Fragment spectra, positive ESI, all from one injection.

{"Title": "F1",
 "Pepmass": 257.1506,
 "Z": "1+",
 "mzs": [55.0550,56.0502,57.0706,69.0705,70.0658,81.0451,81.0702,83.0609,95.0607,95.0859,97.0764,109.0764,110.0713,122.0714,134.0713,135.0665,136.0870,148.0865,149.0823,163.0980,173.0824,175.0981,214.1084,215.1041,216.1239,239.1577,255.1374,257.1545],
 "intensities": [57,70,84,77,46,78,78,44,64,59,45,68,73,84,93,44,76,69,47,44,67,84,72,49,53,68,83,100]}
Ion formula probably C13H17N6+. Another ion of the same compound would help confirm this. Retention time: 5.0 min.
Assigned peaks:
  257.1545 = C13H17N6+ precursor
  216.1239 = C11H14N5+ (C2H3N lost)
  215.1041 = C10H11N6+ (C3H6 lost)
  214.1084 = C11H12N5+ (C2H5N lost)
  175.0981 = C9H11N4+ (C4H6N2 lost)
  173.0824 = C9H9N4+ (C4H8N2 lost)
  163.0980 = C8H11N4+ (C5H6N2 lost)
  149.0823 = C7H9N4+
  148.0865 = C8H10N3+
  136.0870 = C7H10N3+
  135.0665 = C6H7N4+
  134.0713 = C7H8N3+
  122.0714 = C6H8N3+
  110.0713 = C5H8N3+
  109.0764 = C6H9N2+
  97.0764 = C5H9N2+
  95.0859 = C7H11+
  95.0607 = C5H7N2+
  83.0609 = C4H7N2+
  81.0702 = C6H9+
  81.0451 = C4H5N2+
  70.0658 = C4H8N+
  69.0705 = C5H9+
  57.0706 = C4H9+
  56.0502 = C3H6N+
  55.0550 = C4H7+

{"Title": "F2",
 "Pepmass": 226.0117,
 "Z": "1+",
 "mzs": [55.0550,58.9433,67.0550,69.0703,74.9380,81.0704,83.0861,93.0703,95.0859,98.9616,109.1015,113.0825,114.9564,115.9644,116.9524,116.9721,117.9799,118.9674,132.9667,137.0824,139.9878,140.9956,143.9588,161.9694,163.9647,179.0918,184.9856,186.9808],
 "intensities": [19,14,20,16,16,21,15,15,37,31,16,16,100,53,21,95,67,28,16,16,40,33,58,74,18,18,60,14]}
Reads as inorganic or metal-containing ion. This scan alone may not settle the call. Retention time: 4.2 min.

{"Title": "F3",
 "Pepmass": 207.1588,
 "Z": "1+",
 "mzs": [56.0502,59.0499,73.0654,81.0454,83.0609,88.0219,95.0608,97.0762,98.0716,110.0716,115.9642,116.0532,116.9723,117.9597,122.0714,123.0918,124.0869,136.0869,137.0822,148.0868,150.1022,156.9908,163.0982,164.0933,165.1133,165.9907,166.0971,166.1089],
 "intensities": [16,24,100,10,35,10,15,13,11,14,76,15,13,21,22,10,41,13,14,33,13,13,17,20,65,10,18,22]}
Ion formula probably C10H23O4+. Retention time: 3.9 min.

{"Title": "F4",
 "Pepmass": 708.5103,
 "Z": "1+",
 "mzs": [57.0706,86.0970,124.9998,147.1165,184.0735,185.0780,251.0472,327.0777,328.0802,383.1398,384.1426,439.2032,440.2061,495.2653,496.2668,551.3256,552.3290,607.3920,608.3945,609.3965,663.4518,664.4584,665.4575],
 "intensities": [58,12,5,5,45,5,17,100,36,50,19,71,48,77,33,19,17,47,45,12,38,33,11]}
Fragments with one fitting formula: 86.0970 C5H12N+, 57.0706 C4H9+. Candidate ion formulas, none certain: C37H76NO7P2+ (80% of fragment height). Retention time: 5.3 min.

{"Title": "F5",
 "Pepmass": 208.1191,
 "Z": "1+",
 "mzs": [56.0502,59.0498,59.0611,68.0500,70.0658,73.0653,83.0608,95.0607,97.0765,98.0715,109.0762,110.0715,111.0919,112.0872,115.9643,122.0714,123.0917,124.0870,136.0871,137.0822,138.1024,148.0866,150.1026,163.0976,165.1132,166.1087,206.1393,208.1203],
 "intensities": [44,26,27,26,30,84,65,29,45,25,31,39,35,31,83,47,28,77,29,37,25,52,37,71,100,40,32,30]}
Ion formula probably C9H14N5O+. Another ion of the same compound would help confirm this. Retention time: 4.4 min.
Assigned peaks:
  208.1203 = C9H14N5O+ precursor
  166.1087 = C7H12N5+ (C2H2O lost)
  165.1132 = C8H13N4+ (HNCO lost)
  163.0976 = C8H11N4+ (CH3NO lost)
  150.1026 = C8H12N3+ (CH2N2O lost)
  148.0866 = C8H10N3+ (CH4N2O lost)
  138.1024 = C7H12N3+ (C2H2N2O lost)
  137.0822 = C6H9N4+ (C3H5NO lost)
  136.0871 = C7H10N3+ (C2H4N2O lost)
  124.0870 = C6H10N3+ (C3H4N2O lost)
  123.0917 = C7H11N2+ (C2H3N3O lost)
  122.0714 = C6H8N3+ (C3H6N2O lost)
  112.0872 = C5H10N3+ (C4H4N2O lost)
  111.0919 = C6H11N2+ (C3H3N3O lost)
  110.0715 = C5H8N3+ (C4H6N2O lost)
  109.0762 = C6H9N2+ (C3H5N3O lost)
  98.0715 = C4H8N3+
  97.0765 = C5H9N2+
  95.0607 = C5H7N2+
  83.0608 = C4H7N2+
  73.0653 = C4H9O+
  70.0658 = C4H8N+
  68.0500 = C4H6N+
  59.0611 = C2H7N2+
  59.0498 = C3H7O+
  56.0502 = C3H6N+

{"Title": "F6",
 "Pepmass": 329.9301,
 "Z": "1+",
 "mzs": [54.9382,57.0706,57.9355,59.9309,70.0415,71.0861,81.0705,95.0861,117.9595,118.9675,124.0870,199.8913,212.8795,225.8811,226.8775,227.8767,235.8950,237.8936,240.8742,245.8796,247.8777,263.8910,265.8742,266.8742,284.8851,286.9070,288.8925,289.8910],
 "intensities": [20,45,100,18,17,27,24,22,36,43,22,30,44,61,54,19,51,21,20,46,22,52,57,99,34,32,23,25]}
Reads as inorganic or metal-containing ion. Retention time: 5.7 min.

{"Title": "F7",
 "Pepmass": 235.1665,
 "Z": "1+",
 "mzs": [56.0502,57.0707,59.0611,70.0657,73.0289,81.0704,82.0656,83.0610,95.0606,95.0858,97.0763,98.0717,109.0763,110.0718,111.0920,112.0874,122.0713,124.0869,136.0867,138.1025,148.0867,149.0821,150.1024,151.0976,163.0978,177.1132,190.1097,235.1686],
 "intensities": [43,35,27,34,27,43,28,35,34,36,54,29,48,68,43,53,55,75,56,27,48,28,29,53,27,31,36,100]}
Ion formula probably C11H19N6+. Another ion of the same compound would help confirm this. Retention time: 5.3 min.
Assigned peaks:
  235.1686 = C11H19N6+ precursor
  190.1097 = C9H12N5+ (C2H7N lost)
  163.0978 = C8H11N4+ (C3H8N2 lost)
  151.0976 = C7H11N4+ (C4H8N2 lost)
  150.1024 = C8H12N3+ (C3H7N3 lost)
  149.0821 = C7H9N4+ (C4H10N2 lost)
  148.0867 = C8H10N3+ (C3H9N3 lost)
  138.1025 = C7H12N3+ (C4H7N3 lost)
  136.0867 = C7H10N3+ (C4H9N3 lost)
  124.0869 = C6H10N3+
  122.0713 = C6H8N3+
  112.0874 = C5H10N3+
  111.0920 = C6H11N2+
  110.0718 = C5H8N3+
  109.0763 = C6H9N2+
  98.0717 = C4H8N3+
  97.0763 = C5H9N2+
  95.0858 = C7H11+
  95.0606 = C5H7N2+
  83.0610 = C4H7N2+
  82.0656 = C5H8N+
  81.0704 = C6H9+
  70.0657 = C4H8N+
  59.0611 = C2H7N2+
  57.0707 = C4H9+
  56.0502 = C3H6N+

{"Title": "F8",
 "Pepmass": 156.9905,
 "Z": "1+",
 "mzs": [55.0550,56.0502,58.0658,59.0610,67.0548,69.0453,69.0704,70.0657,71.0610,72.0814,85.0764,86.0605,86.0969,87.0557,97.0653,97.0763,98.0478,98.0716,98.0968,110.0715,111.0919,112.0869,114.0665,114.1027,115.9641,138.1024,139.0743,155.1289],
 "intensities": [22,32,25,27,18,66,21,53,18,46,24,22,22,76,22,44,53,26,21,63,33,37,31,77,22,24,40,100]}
No confident match or formula. Retention time: 4.6 min.

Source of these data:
Organism: Mus musculus
Acquired on: Q Exactive
Study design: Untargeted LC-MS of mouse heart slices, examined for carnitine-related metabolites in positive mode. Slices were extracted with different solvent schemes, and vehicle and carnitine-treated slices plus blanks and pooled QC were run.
Method: C8 column, positive mode, Q Exactive
Material: heart slices
Latitude and longitude as deposited: 35.19 N, 97.44 W
Extract: methanol-water (1:1)
Dataset: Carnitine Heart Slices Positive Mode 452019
Keywords: Positive Polarity, C8 Column, Mice, Carnitine, Heart Slices, LCMS
